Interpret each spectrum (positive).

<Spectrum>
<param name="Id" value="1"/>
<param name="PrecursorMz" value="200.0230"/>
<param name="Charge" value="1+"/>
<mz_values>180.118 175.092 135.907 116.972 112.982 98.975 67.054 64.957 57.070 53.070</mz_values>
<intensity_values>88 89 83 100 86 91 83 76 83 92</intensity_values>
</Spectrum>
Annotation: Likely inorganic or metal-containing ion. A better scan would help confirm this. Estimated probability 0.78. Retention time: 692 s. Collision energy 35.

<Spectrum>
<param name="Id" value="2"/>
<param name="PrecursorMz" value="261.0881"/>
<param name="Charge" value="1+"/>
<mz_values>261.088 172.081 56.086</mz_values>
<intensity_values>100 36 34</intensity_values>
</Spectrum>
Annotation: Ion C8H18N2NaO4S+, likely [M+Na]+ of C8H18N2O4S; structure open. A better scan would help confirm this. Estimated probability 0.80. Retention time: 692 s. Collision energy 35.
Possible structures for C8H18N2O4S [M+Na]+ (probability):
  4-(2-Hydroxyethyl)-1-piperazineethanesulfonic acid, O=S(=O)(O)CCN1CCN(CCO)CC1 0.23
  CC(=O)NCCCN(C)CCS(=O)(=O)O (in silico) 0.03
  not listed 0.74

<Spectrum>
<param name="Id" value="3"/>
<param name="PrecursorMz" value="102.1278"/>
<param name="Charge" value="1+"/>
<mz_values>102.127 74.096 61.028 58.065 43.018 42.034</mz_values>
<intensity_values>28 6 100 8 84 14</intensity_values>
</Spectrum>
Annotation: The ion is C6H16N+. Some main peaks are unassigned, so the spectrum may be mixed. Retention time: 692 s. Collision energy 35.

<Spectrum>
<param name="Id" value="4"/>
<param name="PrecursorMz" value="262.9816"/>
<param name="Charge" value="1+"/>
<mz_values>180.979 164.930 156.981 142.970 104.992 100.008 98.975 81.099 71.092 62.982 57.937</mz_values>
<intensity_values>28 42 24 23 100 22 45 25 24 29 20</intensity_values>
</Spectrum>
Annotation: Likely inorganic or metal-containing ion. Estimated probability 0.80. Retention time: 693 s. Collision energy 35.

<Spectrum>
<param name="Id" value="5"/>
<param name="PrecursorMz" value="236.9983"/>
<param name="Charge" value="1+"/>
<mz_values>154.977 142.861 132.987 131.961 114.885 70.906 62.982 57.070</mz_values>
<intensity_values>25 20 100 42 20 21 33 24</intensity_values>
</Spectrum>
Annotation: Likely inorganic or metal-containing ion. Estimated probability 0.80. Retention time: 693 s. Collision energy 35.

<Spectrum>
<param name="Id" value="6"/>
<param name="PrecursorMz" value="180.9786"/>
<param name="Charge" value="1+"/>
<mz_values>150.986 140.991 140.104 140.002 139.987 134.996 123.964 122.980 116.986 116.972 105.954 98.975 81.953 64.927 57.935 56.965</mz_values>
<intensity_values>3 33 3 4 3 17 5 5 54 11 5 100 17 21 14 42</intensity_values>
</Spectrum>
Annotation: Likely inorganic or metal-containing ion. Estimated probability 0.80. The spectrum may be mixed. Retention time: 693 s. Collision energy 35.

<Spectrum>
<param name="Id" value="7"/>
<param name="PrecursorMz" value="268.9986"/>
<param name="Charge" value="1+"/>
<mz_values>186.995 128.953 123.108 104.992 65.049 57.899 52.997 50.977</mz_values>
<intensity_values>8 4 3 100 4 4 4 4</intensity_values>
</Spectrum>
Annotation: Probably not a sample metabolite as such: salt cluster ion, C6H9O6Na4+. Estimated probability 0.97. Retention time: 693 s. Collision energy 35.

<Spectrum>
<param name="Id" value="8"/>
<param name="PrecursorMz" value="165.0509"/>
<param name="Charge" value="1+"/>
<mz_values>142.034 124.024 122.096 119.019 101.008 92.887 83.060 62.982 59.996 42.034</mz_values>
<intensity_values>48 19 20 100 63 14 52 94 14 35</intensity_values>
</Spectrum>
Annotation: Probably not a sample metabolite as such: magnesium adduct ion, MgC6H9N2O2+. Estimated probability 0.65. The spectrum may be mixed. Retention time: 694 s. Collision energy 35.

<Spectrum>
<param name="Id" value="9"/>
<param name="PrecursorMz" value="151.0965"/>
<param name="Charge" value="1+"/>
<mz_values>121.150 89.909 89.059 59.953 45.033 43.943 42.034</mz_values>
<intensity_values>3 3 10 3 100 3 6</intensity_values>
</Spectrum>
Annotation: Tentatively Triethylene glycol, OCCOCCOCCO (C6H14O4, [M+H]+). Class: Organooxygen compounds. Estimated probability 0.56. Retention time: 694 s. Collision energy 35.
Annotated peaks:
  89.059 C4H9O2+ loss of C2H6O2
  45.033 C2H5O+
Possible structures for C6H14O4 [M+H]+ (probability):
  Triethylene glycol, OCCOCCOCCO 0.56
  not listed 0.44

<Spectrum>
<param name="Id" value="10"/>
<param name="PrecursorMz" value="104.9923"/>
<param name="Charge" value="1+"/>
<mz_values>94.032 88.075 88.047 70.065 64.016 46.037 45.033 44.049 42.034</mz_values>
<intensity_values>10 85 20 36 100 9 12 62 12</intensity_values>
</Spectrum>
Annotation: Unassigned. Retention time: 695 s. Collision energy 35.

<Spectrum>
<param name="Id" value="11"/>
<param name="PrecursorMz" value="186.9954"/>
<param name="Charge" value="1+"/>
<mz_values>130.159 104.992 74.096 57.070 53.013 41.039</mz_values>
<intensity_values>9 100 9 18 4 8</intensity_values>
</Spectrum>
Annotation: No confident match or formula. Retention time: 695 s. Collision energy 35.

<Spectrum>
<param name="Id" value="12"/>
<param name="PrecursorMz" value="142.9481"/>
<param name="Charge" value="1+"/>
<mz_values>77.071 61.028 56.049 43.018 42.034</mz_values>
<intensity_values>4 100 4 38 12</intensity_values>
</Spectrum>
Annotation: No annotation. Retention time: 695 s. Collision energy 35.

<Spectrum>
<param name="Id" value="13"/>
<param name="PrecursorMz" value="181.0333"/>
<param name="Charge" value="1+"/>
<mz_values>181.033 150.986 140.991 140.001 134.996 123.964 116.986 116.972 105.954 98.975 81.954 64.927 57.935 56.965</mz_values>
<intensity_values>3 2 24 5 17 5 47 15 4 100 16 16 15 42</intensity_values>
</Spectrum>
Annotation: Likely inorganic or metal-containing ion. Estimated probability 0.80. The spectrum may be mixed. Retention time: 695 s. Collision energy 35.

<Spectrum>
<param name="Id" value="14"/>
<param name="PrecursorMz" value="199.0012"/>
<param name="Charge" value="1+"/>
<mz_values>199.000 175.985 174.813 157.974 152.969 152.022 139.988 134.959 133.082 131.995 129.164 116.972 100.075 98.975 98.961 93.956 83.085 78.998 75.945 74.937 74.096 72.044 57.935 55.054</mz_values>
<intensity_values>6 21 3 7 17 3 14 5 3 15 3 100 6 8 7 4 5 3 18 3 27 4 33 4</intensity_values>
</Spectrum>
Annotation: Likely inorganic or metal-containing ion. Estimated probability 0.80. Retention time: 695 s. Collision energy 35.

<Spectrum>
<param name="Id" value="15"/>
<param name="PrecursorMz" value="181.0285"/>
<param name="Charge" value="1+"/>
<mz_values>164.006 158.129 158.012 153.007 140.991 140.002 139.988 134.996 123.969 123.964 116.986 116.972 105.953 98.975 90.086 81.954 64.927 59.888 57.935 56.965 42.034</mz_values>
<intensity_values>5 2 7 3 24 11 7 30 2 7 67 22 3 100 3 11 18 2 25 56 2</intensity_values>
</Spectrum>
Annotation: Likely inorganic or metal-containing ion. Estimated probability 0.80. Retention time: 696 s. Collision energy 35.

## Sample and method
Organism: Homo sapiens
MS platform: Thermo Orbitrap Fusion Lumos Tribrid
Study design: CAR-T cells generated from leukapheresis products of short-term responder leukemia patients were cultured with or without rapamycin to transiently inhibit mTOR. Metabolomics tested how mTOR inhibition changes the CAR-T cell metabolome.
Material: CAR-T cells
Treatment: rapamycin (mTOR inhibitor)
Method: HILIC positive mode
Health: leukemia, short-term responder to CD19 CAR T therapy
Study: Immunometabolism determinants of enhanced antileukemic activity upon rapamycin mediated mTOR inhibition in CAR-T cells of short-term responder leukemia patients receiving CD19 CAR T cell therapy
